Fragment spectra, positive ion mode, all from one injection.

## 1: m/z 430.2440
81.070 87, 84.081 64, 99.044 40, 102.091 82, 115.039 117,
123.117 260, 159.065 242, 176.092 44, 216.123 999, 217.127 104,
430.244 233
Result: [M+H]+ of C21H35NO8, probably COC(=O)CCC(=O)OCCN1C(C)(C)CC(OC(=O)CCC(=O)OC)CC1(C)C. Class: Carboxylic acids and derivatives. Eluted at 2.2 min.
Ranked candidates for C21H35NO8 [M+H]+: COC(=O)CCC(=O)OCCN1C(C)(C)CC(OC(=O)CCC(=O)OC)CC1(C)C, p=78% | none of these, p=22%
Assigned peaks: 81.070 C6H9+ | 84.081 C5H10N+ tetrahydropyridinium (piperidine type) | 99.044 C5H7O2+ | 102.091 C5H12NO+ | 115.039 C5H7O3+ (*C(=O)CCC(=O)OC) | 123.117 C9H15+ | 159.065 C7H11O4+ (*CCOC(=O)CCC(=O)OC) | 176.092 C7H14NO4+ | 216.123 C10H18NO4+ | 430.244 C21H36NO8+ precursor

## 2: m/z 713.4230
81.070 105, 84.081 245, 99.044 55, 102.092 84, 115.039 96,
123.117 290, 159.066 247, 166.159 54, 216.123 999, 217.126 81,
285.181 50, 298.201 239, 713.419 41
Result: Ion formula probably C36H61N2O12+. Eluted at 2.2 min.
Assigned peaks: 81.070 C6H9+ | 84.081 C5H10N+ | 99.044 C5H7O2+ | 102.092 C5H12NO+ | 115.039 C5H7O3+ | 123.117 C9H15+ | 159.066 C7H11O4+ | 166.159 C11H20N+ | 216.123 C10H18NO4+ | 285.181 C14H25N2O4+ | 298.201 C16H28NO4+ | 713.419 C36H61N2O12+ precursor

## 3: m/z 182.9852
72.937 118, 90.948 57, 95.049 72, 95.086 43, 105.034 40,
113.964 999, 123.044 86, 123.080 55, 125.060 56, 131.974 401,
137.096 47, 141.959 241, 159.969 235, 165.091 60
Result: Likely inorganic or metal-containing ion. Eluted at 2.2 min.

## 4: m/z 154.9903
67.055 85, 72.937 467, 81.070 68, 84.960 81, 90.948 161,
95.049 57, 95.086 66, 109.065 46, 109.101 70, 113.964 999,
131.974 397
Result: Likely inorganic or metal-containing ion. Eluted at 2.2 min.

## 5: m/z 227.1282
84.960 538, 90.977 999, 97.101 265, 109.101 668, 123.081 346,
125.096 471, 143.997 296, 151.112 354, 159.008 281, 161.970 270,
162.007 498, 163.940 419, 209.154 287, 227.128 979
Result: Ion formula probably C12H19O4+. Some main peaks are unassigned, so the spectrum may be mixed. Eluted at 2.2 min.

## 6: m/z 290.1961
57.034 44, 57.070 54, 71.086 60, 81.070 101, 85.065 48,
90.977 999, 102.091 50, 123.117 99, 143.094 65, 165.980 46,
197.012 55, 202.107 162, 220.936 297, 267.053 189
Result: Fragments with one fitting formula: 123.117 C9H15+, 81.070 C6H9+, 71.086 C5H11+, 57.070 C4H9+. Eluted at 2.3 min.

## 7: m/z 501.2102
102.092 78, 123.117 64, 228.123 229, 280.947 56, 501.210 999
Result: The ion is C25H34NaO9+. This ion alone may not settle the call. Eluted at 2.3 min.

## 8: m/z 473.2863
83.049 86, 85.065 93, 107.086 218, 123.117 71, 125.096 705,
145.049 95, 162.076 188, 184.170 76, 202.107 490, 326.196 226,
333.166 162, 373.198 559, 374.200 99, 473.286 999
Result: Candidate ion formulas, none certain: C23H41N2O8+, score 0.23. Fragments with one fitting formula: 123.117 C9H15+, 107.086 C8H11+. Eluted at 2.3 min.

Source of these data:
Mass spectrometer: Q Exactive
Run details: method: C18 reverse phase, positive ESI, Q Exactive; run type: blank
